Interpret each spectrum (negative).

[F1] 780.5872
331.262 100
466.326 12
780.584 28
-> A weak lead: PE O-40:4, C45H84NO7P, [M-H]-. (p = 0.68). tR 728 s. Collision energy 25.
Peaks:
  331.262 C22H35O2-
  466.326 C23H49NO6P-
  780.584 C45H83NO7P- (precursor)

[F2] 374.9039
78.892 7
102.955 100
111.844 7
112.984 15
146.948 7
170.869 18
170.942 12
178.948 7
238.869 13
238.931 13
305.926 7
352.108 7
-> Likely salt cluster ion: C5H5O10ClNa5-. (p = 0.97). tR 728 s. Collision energy 25.

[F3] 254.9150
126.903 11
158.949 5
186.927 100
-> Reads as inorganic or metal-containing ion. (p = 0.80) The spectrum may be mixed. tR 728 s. Collision energy 25.

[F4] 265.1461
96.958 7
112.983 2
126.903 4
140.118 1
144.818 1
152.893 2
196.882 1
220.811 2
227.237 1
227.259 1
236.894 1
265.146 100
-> Reads as inorganic or metal-containing ion. (p = 0.80). tR 729 s. Collision energy 25.

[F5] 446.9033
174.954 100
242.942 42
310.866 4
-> Reads as inorganic or metal-containing ion. (p = 0.80). tR 729 s. Collision energy 25.

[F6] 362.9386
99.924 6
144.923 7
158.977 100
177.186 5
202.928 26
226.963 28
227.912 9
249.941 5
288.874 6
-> Reads as inorganic or metal-containing ion. (p = 0.80). tR 729 s. Collision energy 25.

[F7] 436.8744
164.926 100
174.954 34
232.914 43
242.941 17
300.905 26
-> Reads as inorganic or metal-containing ion. (p = 0.80). tR 729 s. Collision energy 25.

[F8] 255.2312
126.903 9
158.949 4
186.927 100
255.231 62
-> Reads as inorganic or metal-containing ion. (p = 0.80) The spectrum may be mixed. tR 730 s. Collision energy 25.

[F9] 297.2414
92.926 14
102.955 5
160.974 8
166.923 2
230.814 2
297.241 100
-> Ion formula probably C18H33O3-. tR 730 s. Collision energy 25.

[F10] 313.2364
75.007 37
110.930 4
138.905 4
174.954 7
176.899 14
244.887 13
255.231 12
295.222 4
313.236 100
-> Ion formula probably C18H33O4-. tR 730 s. Collision energy 25.

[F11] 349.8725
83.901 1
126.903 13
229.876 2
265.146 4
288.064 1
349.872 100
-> Reads as inorganic or metal-containing ion. (p = 0.65). tR 731 s. Collision energy 25.

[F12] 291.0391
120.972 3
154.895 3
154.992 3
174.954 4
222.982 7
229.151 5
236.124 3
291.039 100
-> Reads as inorganic or metal-containing ion. (p = 0.80). tR 731 s. Collision energy 25.

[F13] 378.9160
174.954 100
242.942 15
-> Reads as inorganic or metal-containing ion. (p = 0.80). tR 731 s. Collision energy 25.

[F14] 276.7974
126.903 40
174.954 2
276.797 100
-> Reads as inorganic or metal-containing ion. A better scan would help confirm this. (p = 0.78). tR 732 s. Collision energy 25.

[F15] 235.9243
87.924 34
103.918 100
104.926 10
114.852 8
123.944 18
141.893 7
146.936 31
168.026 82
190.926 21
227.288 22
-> Reads as inorganic or metal-containing ion. (p = 0.80). tR 732 s. Collision energy 25.

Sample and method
Organism: Mus musculus
Mass spectrometer: Thermo Q Exactive Plus Orbitrap
Sample metadata: treatment: high-fat diet; method: negative mode, reversed phase C18; material: liver; time: 16 weeks; genotype: wild type; chromatography: Reversed phase; ACQUITY UPLC CSH C18 (100 x 2.1mm,1.7um)
Data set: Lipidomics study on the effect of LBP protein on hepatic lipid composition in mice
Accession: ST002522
